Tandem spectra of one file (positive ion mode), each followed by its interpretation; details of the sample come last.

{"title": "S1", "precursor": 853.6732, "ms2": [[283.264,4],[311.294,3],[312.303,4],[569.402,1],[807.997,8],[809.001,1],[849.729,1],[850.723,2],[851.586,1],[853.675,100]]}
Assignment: Best ion formula, uncertain: C48H94NaO10+. This ion alone may not settle the call. RT = 707 s

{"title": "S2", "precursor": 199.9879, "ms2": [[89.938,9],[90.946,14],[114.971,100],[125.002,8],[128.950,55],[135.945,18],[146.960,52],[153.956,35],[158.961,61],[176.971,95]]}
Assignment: Likely inorganic or metal-containing ion. (p = 0.80). RT = 775 s

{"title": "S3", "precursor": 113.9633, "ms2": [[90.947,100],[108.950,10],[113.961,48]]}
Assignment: Probably not a sample metabolite as such: iron adduct ion, FeC2H4NO+. This scan alone may not settle the call. (p = 0.94). RT = 688 s

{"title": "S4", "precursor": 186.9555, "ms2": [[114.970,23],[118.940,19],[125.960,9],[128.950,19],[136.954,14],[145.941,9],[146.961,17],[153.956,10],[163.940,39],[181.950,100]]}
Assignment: Likely inorganic or metal-containing ion. (p = 0.80). RT = 776 s

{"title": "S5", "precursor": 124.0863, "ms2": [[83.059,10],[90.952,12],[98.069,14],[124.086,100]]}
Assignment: The ion is C6H10N3+. This scan alone may not settle the call. RT = 743 s

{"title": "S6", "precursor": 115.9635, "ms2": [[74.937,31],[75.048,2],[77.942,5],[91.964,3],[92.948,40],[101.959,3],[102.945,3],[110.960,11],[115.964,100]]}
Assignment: Likely inorganic or metal-containing ion. (p = 0.80). RT = 763 s

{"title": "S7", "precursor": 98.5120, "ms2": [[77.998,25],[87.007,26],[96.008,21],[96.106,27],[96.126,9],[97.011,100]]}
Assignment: No formula scored well. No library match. RT = 761 s

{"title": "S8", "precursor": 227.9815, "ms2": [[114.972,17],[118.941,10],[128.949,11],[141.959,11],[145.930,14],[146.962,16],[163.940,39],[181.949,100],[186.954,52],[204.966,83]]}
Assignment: Likely inorganic or metal-containing ion. (p = 0.80). RT = 780 s

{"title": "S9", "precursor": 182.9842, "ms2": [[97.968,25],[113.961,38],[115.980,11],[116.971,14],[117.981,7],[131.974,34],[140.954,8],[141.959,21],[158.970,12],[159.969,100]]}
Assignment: Likely inorganic or metal-containing ion. (p = 0.80). RT = 759 s

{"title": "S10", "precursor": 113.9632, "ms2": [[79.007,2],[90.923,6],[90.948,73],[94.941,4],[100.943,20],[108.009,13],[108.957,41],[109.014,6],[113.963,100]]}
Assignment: Likely inorganic or metal-containing ion. (p = 0.80). RT = 757 s

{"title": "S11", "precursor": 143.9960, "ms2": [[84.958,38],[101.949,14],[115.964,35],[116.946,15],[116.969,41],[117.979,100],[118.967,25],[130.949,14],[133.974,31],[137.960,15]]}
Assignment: Likely inorganic or metal-containing ion. (p = 0.80). RT = 765 s

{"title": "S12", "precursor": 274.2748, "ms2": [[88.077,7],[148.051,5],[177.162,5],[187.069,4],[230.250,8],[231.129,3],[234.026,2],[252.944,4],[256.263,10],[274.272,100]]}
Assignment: The ion is C16H36NO2+. This scan alone may not settle the call. RT = 699 s

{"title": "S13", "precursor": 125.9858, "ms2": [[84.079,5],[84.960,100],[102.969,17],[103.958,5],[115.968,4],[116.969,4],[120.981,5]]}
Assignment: Probably not a sample metabolite as such: calcium adduct ion, CaC3H4NO2+. (p = 0.65). RT = 766 s

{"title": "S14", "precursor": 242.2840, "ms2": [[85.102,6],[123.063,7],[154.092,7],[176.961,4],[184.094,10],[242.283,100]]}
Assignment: The ion is C16H36N+. RT = 696 s

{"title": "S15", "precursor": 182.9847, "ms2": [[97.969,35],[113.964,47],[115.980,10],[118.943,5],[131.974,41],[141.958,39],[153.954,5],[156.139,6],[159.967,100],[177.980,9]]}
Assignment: Likely inorganic or metal-containing ion. (p = 0.80). RT = 781 s

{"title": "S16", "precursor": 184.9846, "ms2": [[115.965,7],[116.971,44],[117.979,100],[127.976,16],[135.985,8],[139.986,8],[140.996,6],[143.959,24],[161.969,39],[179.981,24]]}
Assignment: Likely inorganic or metal-containing ion. (p = 0.80). RT = 761 s

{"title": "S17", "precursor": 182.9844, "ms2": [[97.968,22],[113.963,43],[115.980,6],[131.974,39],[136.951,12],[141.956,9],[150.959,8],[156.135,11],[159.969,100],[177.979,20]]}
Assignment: Likely inorganic or metal-containing ion. (p = 0.80). RT = 682 s

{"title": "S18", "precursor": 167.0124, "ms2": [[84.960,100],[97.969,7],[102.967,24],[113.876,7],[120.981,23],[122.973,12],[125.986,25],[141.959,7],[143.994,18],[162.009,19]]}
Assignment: Likely inorganic or metal-containing ion. (p = 0.80). RT = 780 s

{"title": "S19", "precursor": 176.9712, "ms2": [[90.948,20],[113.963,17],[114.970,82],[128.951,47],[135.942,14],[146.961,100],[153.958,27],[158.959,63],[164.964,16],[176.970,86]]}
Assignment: Likely inorganic or metal-containing ion. (p = 0.80). RT = 778 s

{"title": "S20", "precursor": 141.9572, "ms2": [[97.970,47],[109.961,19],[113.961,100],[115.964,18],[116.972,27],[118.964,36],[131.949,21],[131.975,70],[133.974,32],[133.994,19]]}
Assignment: Likely inorganic or metal-containing ion. (p = 0.80). RT = 760 s

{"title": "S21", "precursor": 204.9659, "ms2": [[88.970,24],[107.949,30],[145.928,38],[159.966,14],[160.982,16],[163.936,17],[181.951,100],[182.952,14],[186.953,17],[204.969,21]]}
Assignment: Likely inorganic or metal-containing ion. This scan alone may not settle the call. (p = 0.76). RT = 780 s

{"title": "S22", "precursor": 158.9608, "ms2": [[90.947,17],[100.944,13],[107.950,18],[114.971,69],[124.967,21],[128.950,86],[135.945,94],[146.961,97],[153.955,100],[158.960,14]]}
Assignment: Likely inorganic or metal-containing ion. (p = 0.80). RT = 777 s

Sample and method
Source: Homo sapiens
Acquired on: maXis
Preparation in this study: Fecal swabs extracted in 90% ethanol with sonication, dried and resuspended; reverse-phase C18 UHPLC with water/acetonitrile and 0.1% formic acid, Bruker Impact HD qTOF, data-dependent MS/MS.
Material: feces (swab extract)
Extract: 90% ethanol
Data set: AMG 500 09202016
Tags: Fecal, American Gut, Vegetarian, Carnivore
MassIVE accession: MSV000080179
